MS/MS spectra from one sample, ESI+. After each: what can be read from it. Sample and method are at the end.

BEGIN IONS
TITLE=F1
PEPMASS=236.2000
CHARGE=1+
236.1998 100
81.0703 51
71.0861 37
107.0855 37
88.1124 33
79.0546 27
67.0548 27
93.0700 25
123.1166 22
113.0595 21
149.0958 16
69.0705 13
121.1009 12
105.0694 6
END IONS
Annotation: A weak lead: FA 10:3 amide of 2-methylbutylamine, C15H25NO, [M+H]+. Retention 4.2 min.
Assigned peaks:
  67.0548 C5H7+
  69.0705 C5H9+
  71.0861 C5H11+
  79.0546 C6H7+
  81.0703 C6H9+
  88.1124 C5H14N+
  93.0700 C7H9+
  105.0694 C8H9+
  107.0855 C8H11+
  121.1009 C9H13+
  123.1166 C9H15+
  149.0958 C10H13O+
  236.1998 C15H26NO+ (precursor)

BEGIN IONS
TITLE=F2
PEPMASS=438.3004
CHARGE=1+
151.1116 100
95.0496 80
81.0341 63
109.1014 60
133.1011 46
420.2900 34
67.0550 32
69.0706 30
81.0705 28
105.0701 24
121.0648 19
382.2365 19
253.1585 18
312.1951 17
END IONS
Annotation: Best ion formula, uncertain: C28H40NO3+. Retention 4.2 min.
Assigned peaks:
  67.0550 C5H7+
  69.0706 C5H9+
  81.0341 C5H5O+
  81.0705 C6H9+
  95.0496 C6H7O+
  105.0701 C8H9+
  109.1014 C8H13+
  121.0648 C8H9O+
  133.1011 C10H13+
  151.1116 C10H15O+
  253.1585 C18H21O+
  312.1951 C20H26NO2+
  382.2365 C24H32NO3+
  420.2900 C28H38NO2+

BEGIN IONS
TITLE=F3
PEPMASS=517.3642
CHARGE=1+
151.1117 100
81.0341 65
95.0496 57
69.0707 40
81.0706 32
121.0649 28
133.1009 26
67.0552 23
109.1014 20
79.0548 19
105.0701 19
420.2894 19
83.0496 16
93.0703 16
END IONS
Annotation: Candidate ion formulas, none certain: C30H49N2O5+ 0.35. By mass alone: 133.1009 C10H13+, 109.1014 C8H13+, 105.0701 C8H9+, 95.0496 C6H7O+, 93.0703 C7H9+, 83.0496 C5H7O+, 81.0706 C6H9+, 81.0341 C5H5O+, 79.0548 C6H7+, 69.0707 C5H9+, 67.0552 C5H7+. Retention 4.4 min.

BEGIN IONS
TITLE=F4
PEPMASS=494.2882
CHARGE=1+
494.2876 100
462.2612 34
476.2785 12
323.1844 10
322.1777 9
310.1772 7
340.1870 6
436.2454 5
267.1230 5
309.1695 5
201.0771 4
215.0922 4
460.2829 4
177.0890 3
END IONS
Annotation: Candidate ion formulas, none certain: C28H41NNaO5+ 0.28. Precursor loses H2O to 476.2785, CH4O to 462.2612. Retention 4.4 min.

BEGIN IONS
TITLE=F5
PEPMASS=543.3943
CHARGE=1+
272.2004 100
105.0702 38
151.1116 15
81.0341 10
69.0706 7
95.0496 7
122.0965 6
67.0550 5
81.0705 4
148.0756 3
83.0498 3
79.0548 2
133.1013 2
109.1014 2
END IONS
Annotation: Best ion formula, uncertain: C36H51N2O2+. Retention 4.4 min.
Assigned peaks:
  67.0550 C5H7+
  69.0706 C5H9+
  81.0341 C5H5O+
  81.0705 C6H9+
  95.0496 C6H7O+
  105.0702 C8H9+
  122.0965 C8H12N+
  151.1116 C10H15O+
  272.2004 C18H26NO+

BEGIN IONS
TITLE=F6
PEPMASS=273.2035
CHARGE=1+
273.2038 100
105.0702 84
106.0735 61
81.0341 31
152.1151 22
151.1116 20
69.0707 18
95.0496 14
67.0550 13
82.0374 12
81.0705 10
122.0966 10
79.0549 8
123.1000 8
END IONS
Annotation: By mass alone: 122.0966 C8H12N+, 69.0707 C5H9+, 67.0550 C5H7+. Retention 4.4 min.

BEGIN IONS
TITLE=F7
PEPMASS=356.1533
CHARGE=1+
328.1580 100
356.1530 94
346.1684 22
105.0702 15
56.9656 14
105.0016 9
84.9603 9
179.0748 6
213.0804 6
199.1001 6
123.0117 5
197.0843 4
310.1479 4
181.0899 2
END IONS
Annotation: Candidate ion formulas, none certain: C17H26NO5S+ 0.21. Precursor loses CO to 328.1580. By mass alone: 105.0702 C8H9+. Retention 4.4 min.

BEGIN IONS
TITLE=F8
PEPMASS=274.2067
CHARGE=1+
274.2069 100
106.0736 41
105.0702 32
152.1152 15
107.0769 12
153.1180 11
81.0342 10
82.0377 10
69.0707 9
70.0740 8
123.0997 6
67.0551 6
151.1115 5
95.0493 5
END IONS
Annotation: By mass alone: 69.0707 C5H9+, 67.0551 C5H7+. Retention 4.5 min.

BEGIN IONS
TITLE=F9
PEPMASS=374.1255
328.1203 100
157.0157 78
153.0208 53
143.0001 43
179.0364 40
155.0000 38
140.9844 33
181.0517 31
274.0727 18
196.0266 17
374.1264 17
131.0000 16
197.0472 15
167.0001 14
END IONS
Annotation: Candidate ion formulas, none certain: C18H21N3O4P+ 0.14. Precursor loses CH2O2 to 328.1203. Retention 4.5 min.

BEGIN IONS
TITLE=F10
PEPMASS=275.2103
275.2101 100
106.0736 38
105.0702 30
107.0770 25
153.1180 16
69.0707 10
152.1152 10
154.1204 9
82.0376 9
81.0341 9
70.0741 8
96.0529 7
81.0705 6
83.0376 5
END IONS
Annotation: By mass alone: 105.0702 C8H9+, 81.0705 C6H9+, 81.0341 C5H5O+, 69.0707 C5H9+. Retention 4.5 min.

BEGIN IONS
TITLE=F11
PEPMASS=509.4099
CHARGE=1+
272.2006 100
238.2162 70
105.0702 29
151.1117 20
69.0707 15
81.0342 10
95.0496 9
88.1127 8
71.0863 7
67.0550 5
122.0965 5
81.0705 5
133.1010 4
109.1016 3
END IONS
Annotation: Candidate ion formulas, none certain: C33H53N2O2+ 0.49. By mass alone: 122.0965 C8H12N+, 105.0702 C8H9+, 95.0496 C6H7O+, 88.1127 C5H14N+, 81.0705 C6H9+, 81.0342 C5H5O+, 71.0863 C5H11+, 69.0707 C5H9+, 67.0550 C5H7+. Retention 4.5 min.

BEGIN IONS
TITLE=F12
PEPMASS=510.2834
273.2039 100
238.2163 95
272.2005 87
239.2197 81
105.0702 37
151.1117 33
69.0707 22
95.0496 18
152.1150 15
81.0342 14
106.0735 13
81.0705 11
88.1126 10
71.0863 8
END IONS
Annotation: By mass alone: 105.0702 C8H9+, 95.0496 C6H7O+, 88.1126 C5H14N+, 81.0705 C6H9+, 81.0342 C5H5O+, 71.0863 C5H11+, 69.0707 C5H9+. Retention 4.5 min.

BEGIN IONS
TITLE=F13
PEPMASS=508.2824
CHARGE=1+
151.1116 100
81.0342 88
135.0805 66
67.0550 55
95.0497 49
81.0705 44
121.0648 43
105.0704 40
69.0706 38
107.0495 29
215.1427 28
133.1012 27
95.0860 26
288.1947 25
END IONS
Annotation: Candidate ion formulas, none certain: C27H43NO6P+ 0.34. By mass alone: 133.1012 C10H13+, 107.0495 C7H7O+, 105.0704 C8H9+, 95.0860 C7H11+, 95.0497 C6H7O+, 81.0705 C6H9+, 81.0342 C5H5O+, 69.0706 C5H9+, 67.0550 C5H7+. Retention 4.6 min.

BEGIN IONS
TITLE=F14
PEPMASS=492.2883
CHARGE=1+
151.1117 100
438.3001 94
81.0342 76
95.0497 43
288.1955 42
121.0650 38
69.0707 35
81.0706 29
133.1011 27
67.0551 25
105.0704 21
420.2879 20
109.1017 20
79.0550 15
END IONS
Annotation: By mass alone: 133.1011 C10H13+, 109.1017 C8H13+, 105.0704 C8H9+, 95.0497 C6H7O+, 81.0706 C6H9+, 81.0342 C5H5O+, 79.0550 C6H7+, 69.0707 C5H9+, 67.0551 C5H7+. Retention 4.6 min.

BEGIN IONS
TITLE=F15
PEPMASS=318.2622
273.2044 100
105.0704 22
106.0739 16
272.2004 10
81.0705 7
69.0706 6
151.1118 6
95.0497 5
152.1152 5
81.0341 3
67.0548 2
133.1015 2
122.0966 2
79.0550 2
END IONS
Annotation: Best ion formula, uncertain: C20H33N2O+. What was isolated is the M+1 isotope of that ion. Retention 4.7 min.

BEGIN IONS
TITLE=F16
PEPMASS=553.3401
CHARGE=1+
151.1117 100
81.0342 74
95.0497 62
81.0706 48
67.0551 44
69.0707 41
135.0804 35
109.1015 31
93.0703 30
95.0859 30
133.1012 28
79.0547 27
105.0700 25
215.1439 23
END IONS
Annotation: Candidate ion formulas, none certain: C29H50N2O6P+ 0.13; C30H49O9+ 0.10. By mass alone: 133.1012 C10H13+, 109.1015 C8H13+, 105.0700 C8H9+, 95.0859 C7H11+, 95.0497 C6H7O+, 93.0703 C7H9+, 81.0706 C6H9+, 81.0342 C5H5O+, 79.0547 C6H7+, 69.0707 C5H9+, 67.0551 C5H7+. Retention 4.7 min.

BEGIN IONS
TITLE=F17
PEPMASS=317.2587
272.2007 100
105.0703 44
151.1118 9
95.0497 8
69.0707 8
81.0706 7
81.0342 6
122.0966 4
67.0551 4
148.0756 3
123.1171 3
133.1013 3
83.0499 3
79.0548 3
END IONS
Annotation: Best ion formula, uncertain: C20H33N2O+. Retention 4.7 min.
Assigned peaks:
  67.0551 C5H7+
  69.0707 C5H9+
  81.0342 C5H5O+
  81.0706 C6H9+
  95.0497 C6H7O+
  105.0703 C8H9+
  122.0966 C8H12N+
  151.1118 C10H15O+
  272.2007 C18H26NO+

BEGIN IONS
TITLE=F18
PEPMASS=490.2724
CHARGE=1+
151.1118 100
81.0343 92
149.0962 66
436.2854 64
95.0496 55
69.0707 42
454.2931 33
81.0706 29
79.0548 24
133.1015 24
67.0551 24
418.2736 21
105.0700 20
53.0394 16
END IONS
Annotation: By mass alone: 133.1015 C10H13+, 105.0700 C8H9+, 95.0496 C6H7O+, 81.0706 C6H9+, 81.0343 C5H5O+, 79.0548 C6H7+, 69.0707 C5H9+, 67.0551 C5H7+, 53.0394 C4H5+. Retention 4.7 min.

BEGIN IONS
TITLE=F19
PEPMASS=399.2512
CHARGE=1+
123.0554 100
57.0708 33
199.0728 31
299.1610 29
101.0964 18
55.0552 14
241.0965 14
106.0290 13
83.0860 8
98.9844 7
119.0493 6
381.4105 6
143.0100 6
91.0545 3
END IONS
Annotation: Best ion formula, uncertain: C18H40O7P+. Retention 4.7 min.

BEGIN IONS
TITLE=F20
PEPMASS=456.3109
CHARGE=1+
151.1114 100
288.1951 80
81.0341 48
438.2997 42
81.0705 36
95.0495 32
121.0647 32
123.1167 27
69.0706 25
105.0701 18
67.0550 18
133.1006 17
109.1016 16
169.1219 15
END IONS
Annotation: Ion C28H42NO4+, likely [M+H]+ of C28H41NO4; structure open. Retention 4.8 min.
Assigned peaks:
  67.0550 C5H7+
  69.0706 C5H9+
  81.0341 C5H5O+
  81.0705 C6H9+
  95.0495 C6H7O+
  105.0701 C8H9+
  109.1016 C8H13+
  121.0647 C8H9O+
  123.1167 C9H15+
  133.1006 C10H13+
  151.1114 C10H15O+
  169.1219 C10H17O2+
  288.1951 C18H26NO2+
  438.2997 C28H40NO3+

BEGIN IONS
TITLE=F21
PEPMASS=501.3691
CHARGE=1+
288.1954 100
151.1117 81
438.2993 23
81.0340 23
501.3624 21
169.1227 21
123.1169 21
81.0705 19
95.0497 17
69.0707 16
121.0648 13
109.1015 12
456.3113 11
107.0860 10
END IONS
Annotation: Candidate ion formulas, none certain: C30H49N2O4+ 0.42. Precursor loses C2H7N to 456.3113. By mass alone: 123.1169 C9H15+, 109.1015 C8H13+, 107.0860 C8H11+, 95.0497 C6H7O+, 81.0705 C6H9+, 81.0340 C5H5O+, 69.0707 C5H9+. Retention 4.8 min.

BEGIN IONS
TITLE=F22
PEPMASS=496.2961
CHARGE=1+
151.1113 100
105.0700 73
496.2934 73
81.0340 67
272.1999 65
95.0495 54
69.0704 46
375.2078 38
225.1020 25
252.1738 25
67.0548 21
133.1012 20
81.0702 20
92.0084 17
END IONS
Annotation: By mass alone: 133.1012 C10H13+, 105.0700 C8H9+, 95.0495 C6H7O+, 81.0702 C6H9+, 81.0340 C5H5O+, 69.0704 C5H9+, 67.0548 C5H7+. Retention 4.9 min.

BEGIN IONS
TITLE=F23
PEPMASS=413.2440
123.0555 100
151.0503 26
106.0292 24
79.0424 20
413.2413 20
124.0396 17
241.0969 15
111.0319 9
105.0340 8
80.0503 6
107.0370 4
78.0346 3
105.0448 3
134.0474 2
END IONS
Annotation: Candidate ion formulas, none certain: C24H33N2O4+ 0.39. By mass alone: 80.0503 C5H6N+. Retention 5.1 min.

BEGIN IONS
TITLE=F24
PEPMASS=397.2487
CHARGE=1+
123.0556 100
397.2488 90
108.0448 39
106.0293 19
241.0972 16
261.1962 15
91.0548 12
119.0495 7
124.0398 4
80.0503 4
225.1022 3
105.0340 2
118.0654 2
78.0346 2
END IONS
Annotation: Best ion formula, uncertain: C24H33N2O3+. Retention 5.3 min.
Assigned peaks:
  91.0548 C7H7+
  106.0293 C6H4NO+
  108.0448 C6H6NO+
  119.0495 C8H7O+
  123.0556 C6H7N2O+
  241.0972 C14H13N2O2+
  261.1962 C16H25N2O+
  397.2488 C24H33N2O3+ (precursor)

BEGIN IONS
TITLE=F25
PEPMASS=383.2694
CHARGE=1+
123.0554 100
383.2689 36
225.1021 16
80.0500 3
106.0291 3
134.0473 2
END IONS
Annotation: Best ion formula, uncertain: C24H35N2O2+. Retention 5.4 min.
Assigned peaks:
  123.0554 C6H7N2O+
  225.1021 C14H13N2O+
  383.2689 C24H35N2O2+ (precursor)

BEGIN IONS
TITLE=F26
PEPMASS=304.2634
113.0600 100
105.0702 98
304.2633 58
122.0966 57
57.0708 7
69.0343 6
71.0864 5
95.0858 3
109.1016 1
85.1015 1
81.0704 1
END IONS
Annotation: [M+H]+ of C20H33NO; probably Phenylethylamide 303.3, CCCCCCCCCCCC(=O)NCCc1ccccc1 or a near isomer. Class: Fatty Acyls. Retention 5.4 min.
Structure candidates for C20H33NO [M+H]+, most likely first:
  Phenylethylamide 303.3, CCCCCCCCCCCC(=O)NCCc1ccccc1: 0.72
  other: 0.28
Assigned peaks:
  57.0708 C4H9+
  69.0343 C4H5O+
  71.0864 C5H11+
  105.0702 C8H9+
  122.0966 C8H12N+
  304.2633 C20H34NO+ (precursor)

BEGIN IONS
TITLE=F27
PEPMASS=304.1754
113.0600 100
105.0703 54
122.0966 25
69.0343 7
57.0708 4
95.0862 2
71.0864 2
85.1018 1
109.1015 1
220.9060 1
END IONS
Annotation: Best ion formula, uncertain: C14H26NO6+. Retention 5.5 min.
Structure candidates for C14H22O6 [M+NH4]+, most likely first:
  C=C(C)C(=O)OCCOCCOCCOC(=O)C(=C)C: 0.30
  other: 0.70
Assigned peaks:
  69.0343 C4H5O+
  105.0703 C8H9+
  113.0600 C6H9O2+
  122.0966 C8H12N+

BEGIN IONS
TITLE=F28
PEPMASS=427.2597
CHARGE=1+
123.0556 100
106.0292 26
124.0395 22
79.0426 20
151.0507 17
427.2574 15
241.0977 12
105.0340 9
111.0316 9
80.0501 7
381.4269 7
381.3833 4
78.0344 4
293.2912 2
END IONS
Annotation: Candidate ion formulas, none certain: C25H35N2O4+ 0.37. By mass alone: 80.0501 C5H6N+. Retention 5.5 min.

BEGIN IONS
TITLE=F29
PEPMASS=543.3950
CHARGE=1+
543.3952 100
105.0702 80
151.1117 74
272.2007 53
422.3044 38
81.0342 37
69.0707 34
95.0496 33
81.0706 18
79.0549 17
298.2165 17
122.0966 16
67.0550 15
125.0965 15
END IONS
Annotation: Best ion formula, uncertain: C36H51N2O2+. Retention 5.5 min.
Assigned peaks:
  67.0550 C5H7+
  69.0707 C5H9+
  79.0549 C6H7+
  81.0342 C5H5O+
  81.0706 C6H9+
  95.0496 C6H7O+
  105.0702 C8H9+
  122.0966 C8H12N+
  125.0965 C8H13O+
  151.1117 C10H15O+
  272.2007 C18H26NO+
  298.2165 C20H28NO+
  422.3044 C28H40NO2+
  543.3952 C36H51N2O2+ (precursor)

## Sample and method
Species: Limonia acidissima
Acquired on: Q Exactive
Sample: extract: ethyl acetate (100%); method: Q Exactive, reverse phase C18, ESI positive; material: leaves
Project: sdiv ecometabolomics toydataset
